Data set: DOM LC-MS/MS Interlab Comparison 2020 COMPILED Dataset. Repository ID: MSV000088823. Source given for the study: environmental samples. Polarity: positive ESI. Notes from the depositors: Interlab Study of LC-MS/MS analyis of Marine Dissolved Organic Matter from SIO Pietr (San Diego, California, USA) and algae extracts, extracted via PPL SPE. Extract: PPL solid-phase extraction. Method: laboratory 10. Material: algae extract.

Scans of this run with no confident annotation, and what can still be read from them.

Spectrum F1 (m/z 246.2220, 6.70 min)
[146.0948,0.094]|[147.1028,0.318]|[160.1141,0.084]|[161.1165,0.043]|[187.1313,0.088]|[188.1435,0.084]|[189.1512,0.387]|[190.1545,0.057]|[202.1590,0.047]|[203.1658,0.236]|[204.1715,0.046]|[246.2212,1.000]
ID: Likely formula C17H27N ([M+H]+, ion C17H28N+).

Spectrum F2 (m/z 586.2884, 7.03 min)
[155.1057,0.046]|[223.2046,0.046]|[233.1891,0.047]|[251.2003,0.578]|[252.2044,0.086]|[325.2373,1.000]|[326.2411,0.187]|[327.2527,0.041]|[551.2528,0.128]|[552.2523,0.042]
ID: Best ion formula, uncertain: C25H48NO12S+.
Annotated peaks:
- m/z 251.2003 C16H27O2+
- m/z 325.2373 C19H33O4+
- m/z 327.2527 C19H35O4+
- m/z 551.2528 C25H43O11S+ loss of H2O + NH3

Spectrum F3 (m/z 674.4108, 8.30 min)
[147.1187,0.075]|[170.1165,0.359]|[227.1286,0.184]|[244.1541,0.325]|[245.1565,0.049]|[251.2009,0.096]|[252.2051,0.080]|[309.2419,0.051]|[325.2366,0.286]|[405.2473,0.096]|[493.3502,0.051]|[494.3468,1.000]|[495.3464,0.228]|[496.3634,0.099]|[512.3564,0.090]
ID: Best ion formula, uncertain: C34H60NO12+.
Annotated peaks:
- m/z 227.1286 C12H19O4+
- m/z 244.1541 C12H22NO4+
- m/z 251.2009 C16H27O2+
- m/z 309.2419 C19H33O3+
- m/z 325.2366 C19H33O4+
- m/z 405.2473 C20H37O8+
- m/z 494.3468 C28H48NO6+ loss of C6H12O6
- m/z 495.3464 C32H47O4+ loss of C2H13NO8
- m/z 496.3634 C28H50NO6+ loss of C6H10O6

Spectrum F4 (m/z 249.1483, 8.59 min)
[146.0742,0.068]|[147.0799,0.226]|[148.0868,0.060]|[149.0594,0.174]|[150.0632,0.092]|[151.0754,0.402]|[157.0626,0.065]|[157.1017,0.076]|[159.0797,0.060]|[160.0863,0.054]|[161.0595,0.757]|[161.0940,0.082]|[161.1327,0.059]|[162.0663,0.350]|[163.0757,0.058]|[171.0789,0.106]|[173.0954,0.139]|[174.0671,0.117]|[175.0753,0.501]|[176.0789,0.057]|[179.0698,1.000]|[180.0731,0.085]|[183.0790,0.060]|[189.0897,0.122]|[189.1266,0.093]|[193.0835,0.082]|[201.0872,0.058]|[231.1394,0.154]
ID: Likely formula C15H20O3 ([M+H]+, ion C15H21O3+).
Annotated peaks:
- m/z 147.0799 C10H11O+ loss of C5H10O2
- m/z 149.0594 C9H9O2+ loss of C6H12O
- m/z 151.0754 C9H11O2+ loss of C6H10O
- m/z 157.1017 C12H13+ loss of C3H8O3
- m/z 159.0797 C11H11O+ loss of C4H10O2
- m/z 161.0595 C10H9O2+ loss of C5H12O
- m/z 161.1327 C12H17+ loss of C3H4O3
- m/z 163.0757 C10H11O2+ loss of C5H10O
- m/z 173.0954 C12H13O+ loss of C3H8O2
- m/z 174.0671 C11H10O2+•
- m/z 175.0753 C11H11O2+ loss of C4H10O
- m/z 179.0698 C10H11O3+ loss of C5H10
- m/z 189.1266 C13H17O+ loss of C2H4O2

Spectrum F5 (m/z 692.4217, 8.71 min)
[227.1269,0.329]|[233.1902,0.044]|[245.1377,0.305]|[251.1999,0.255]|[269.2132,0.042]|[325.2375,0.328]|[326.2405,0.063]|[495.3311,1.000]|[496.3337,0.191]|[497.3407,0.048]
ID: Likely formula C34H58O13 ([M+NH4]+, ion C34H62NO13+).
Annotated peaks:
- m/z 233.1902 C16H25O+
- m/z 245.1377 C12H21O5+
- m/z 251.1999 C16H27O2+
- m/z 325.2375 C19H33O4+
- m/z 495.3311 C28H47O7+ loss of C6H15NO6

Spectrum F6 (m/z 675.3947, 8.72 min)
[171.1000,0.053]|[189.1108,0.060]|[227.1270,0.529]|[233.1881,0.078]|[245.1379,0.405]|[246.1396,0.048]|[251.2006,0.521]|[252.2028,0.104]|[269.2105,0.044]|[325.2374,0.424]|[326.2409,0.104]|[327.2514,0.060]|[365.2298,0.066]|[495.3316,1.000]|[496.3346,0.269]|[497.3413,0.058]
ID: Best ion formula, uncertain: C34H59O13+. Another ion of the same compound would help confirm this.
Annotated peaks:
- m/z 227.1270 C12H19O4+
- m/z 245.1379 C12H21O5+
- m/z 251.2006 C16H27O2+
- m/z 269.2105 C16H29O3+
- m/z 325.2374 C19H33O4+
- m/z 495.3316 C28H47O7+ loss of C6H12O6

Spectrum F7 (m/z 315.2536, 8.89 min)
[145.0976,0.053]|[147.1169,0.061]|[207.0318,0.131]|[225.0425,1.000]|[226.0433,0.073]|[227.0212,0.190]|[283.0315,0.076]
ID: Unassigned.

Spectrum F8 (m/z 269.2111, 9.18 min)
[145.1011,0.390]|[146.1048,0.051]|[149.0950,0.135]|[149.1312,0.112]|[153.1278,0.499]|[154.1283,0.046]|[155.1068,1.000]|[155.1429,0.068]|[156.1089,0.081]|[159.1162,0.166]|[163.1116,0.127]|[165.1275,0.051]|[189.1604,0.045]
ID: Best ion formula, uncertain: C16H29O3+.
Annotated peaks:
- m/z 145.1011 C11H13+ loss of C5H16O3
- m/z 153.1278 C10H17O+ loss of C6H12O2
- m/z 155.1068 C9H15O2+ loss of C7H14O
- m/z 155.1429 C10H19O+ loss of C6H10O2
- m/z 165.1275 C11H17O+ loss of C5H12O2

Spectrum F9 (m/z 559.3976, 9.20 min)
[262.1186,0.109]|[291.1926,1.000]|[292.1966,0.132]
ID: Best ion formula, uncertain: C32H56NaO6+.
Annotated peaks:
- m/z 262.1186 C13H19NaO4+•
- m/z 291.1926 C16H28NaO3+

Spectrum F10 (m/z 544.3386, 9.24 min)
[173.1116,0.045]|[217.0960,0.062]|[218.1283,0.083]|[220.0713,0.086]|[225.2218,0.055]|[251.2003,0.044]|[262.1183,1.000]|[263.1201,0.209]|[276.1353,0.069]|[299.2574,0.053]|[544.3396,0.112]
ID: Tentative formulas, best first: C26H52NNaO7P+ (score 0.44, explains 91%).

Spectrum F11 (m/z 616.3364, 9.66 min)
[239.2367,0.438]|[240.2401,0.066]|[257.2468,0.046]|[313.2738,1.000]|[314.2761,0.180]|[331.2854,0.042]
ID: Best ion formula, uncertain: C27H54NO12S+.
Annotated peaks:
- m/z 239.2367 C16H31O+
- m/z 257.2468 C16H33O2+
- m/z 313.2738 C19H37O3+
- m/z 331.2854 C19H39O4+

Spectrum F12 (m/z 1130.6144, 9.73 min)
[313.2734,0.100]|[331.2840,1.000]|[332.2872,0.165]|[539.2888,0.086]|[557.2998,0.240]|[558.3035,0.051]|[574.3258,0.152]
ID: Tentatively the lipid SQMG 16:0 (C25H48O11S, [2M+NH4]+). Another ion of the same compound would help confirm this.
Annotated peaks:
- m/z 313.2734 C19H37O3+
- m/z 331.2840 C19H39O4+

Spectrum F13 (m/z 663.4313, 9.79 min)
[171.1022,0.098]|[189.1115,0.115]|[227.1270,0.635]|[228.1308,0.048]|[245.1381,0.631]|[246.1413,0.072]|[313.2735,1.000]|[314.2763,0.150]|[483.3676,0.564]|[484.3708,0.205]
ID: Likely formula C34H62O12 ([M+H]+, ion C34H63O12+).
Annotated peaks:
- m/z 171.1022 C9H15O3+
- m/z 189.1115 C9H17O4+
- m/z 227.1270 C12H19O4+
- m/z 245.1381 C12H21O5+
- m/z 313.2735 C19H37O3+
- m/z 483.3676 C28H51O6+ loss of C6H12O6

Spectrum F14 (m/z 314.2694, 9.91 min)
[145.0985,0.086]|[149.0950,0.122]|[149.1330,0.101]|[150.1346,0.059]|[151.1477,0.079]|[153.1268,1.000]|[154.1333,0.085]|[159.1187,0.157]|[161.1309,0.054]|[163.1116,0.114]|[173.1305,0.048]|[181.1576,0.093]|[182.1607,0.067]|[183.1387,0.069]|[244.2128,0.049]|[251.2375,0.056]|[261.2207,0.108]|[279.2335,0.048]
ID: Best ion formula, uncertain: C18H36NO3+. Another ion of the same compound would help confirm this.
Annotated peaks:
- m/z 149.1330 C11H17+ loss of C7H19NO3
- m/z 151.1477 C11H19+ loss of C7H17NO3
- m/z 153.1268 C10H17O+ loss of C8H19NO2
- m/z 163.1116 C11H15O+ loss of C7H21NO2
- m/z 183.1387 C11H19O2+ loss of C7H17NO
- m/z 251.2375 C17H31O+ loss of CH5NO2
- m/z 261.2207 C18H29O+ loss of 2 H2O + NH3

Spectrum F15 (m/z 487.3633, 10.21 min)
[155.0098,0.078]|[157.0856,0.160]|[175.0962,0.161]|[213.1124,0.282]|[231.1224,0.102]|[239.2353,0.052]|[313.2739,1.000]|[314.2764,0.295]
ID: Best ion formula, uncertain: C27H51O7+.
Annotated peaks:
- m/z 157.0856 C8H13O3+
- m/z 175.0962 C8H15O4+
- m/z 213.1124 C11H17O4+
- m/z 231.1224 C11H19O5+
- m/z 313.2739 C19H37O3+ loss of C8H14O4

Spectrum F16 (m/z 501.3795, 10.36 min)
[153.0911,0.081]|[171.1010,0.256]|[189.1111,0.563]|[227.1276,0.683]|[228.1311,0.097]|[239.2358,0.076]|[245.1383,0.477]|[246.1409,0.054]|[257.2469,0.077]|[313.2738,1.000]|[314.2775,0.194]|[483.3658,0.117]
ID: Best ion formula, uncertain: C28H53O7+.
Annotated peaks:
- m/z 153.0911 C9H13O2+
- m/z 171.1010 C9H15O3+
- m/z 227.1276 C12H19O4+
- m/z 245.1383 C12H21O5+
- m/z 257.2469 C16H33O2+
- m/z 313.2738 C19H37O3+ loss of C9H16O4

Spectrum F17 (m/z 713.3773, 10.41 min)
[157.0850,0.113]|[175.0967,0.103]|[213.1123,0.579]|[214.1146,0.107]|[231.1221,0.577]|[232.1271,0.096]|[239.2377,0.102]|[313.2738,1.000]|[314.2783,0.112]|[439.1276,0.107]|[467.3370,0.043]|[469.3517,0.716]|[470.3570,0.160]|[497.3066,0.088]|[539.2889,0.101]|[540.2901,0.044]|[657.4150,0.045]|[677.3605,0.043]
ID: Tentatively the lipid SQDG 24:1;O2 (C33H60O14S, [M+H]+). Another ion of the same compound would help confirm this.
Annotated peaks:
- m/z 175.0967 C8H15O4+
- m/z 213.1123 C11H17O4+
- m/z 231.1221 C11H19O5+
- m/z 239.2377 C16H31O+
- m/z 313.2738 C19H37O3+
- m/z 439.1276 C17H27O11S+
- m/z 467.3370 C27H47O6+
- m/z 539.2889 C25H47O10S+ loss of C8H14O4

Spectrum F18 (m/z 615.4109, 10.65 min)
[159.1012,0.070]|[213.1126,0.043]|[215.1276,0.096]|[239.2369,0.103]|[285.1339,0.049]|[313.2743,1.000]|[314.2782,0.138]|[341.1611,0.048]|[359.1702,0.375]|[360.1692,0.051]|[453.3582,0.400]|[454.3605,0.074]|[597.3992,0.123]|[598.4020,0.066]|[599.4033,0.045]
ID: Neutral losses: H2O to 597.3992, C6H10O5 to 453.3582. Tentative formulas, best first: C34H55N4O6+ (score 0.30, explains 79%).

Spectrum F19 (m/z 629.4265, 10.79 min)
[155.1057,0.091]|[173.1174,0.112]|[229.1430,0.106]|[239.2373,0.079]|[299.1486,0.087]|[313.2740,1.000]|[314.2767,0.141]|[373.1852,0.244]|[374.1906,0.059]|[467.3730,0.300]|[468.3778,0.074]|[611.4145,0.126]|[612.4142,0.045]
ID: Best ion formula, uncertain: C34H61O10+.
Annotated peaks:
- m/z 173.1174 C9H17O3+
- m/z 229.1430 C12H21O4+
- m/z 239.2373 C16H31O+
- m/z 299.1486 C15H23O6+
- m/z 313.2740 C19H37O3+
- m/z 373.1852 C18H29O8+
- m/z 467.3730 C28H51O5+ loss of C6H10O5
- m/z 611.4145 C34H59O9+ loss of H2O
